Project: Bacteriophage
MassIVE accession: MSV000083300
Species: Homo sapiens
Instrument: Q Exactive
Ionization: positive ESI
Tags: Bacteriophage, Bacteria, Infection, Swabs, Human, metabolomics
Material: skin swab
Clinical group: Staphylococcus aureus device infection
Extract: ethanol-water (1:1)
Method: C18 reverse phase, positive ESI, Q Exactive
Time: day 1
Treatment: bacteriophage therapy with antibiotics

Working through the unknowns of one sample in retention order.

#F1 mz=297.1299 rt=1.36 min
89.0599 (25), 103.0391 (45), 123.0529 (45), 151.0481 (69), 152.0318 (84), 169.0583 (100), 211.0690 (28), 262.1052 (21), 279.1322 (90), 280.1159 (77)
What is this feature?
Small ions: 103.0391 C4H7O3+, 89.0599 C4H9O2+. Often a marker: 89.0599 (polyethylene glycol unit); isomers are possible. No formula scored well. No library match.

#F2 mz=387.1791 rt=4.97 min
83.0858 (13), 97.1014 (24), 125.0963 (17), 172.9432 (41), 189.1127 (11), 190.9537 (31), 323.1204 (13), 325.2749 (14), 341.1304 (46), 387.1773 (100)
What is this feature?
Small ions: 125.0963 C8H13O+, 97.1014 C7H13+, 83.0858 C6H11+. No formula scored well. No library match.

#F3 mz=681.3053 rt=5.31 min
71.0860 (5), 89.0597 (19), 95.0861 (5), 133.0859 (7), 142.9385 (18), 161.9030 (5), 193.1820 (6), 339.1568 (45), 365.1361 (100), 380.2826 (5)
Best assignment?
Small ions: 133.0859 C6H13O3+, 95.0861 C7H11+, 89.0597 C4H9O2+, 71.0860 C5H11+. Often a marker: 89.0597 (polyethylene glycol unit); isomers are possible. No formula scored well. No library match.

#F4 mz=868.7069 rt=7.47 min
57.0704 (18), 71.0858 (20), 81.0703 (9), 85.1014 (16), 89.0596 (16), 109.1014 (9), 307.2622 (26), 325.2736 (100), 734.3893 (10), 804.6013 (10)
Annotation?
Small ions: 109.1014 C8H13+, 89.0596 C4H9O2+, 85.1014 C6H13+, 81.0703 C6H9+, 71.0858 C5H11+, 57.0704 C4H9+. Often a marker: 89.0596 (polyethylene glycol unit); isomers are possible. No formula scored well. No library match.

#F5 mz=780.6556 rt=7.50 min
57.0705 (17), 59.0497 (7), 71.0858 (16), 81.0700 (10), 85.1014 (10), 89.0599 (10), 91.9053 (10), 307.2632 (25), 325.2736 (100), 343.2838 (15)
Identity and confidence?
Small ions: 89.0599 C4H9O2+, 85.1014 C6H13+, 81.0700 C6H9+, 71.0858 C5H11+, 59.0497 C3H7O+, 57.0705 C4H9+. No formula scored well. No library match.
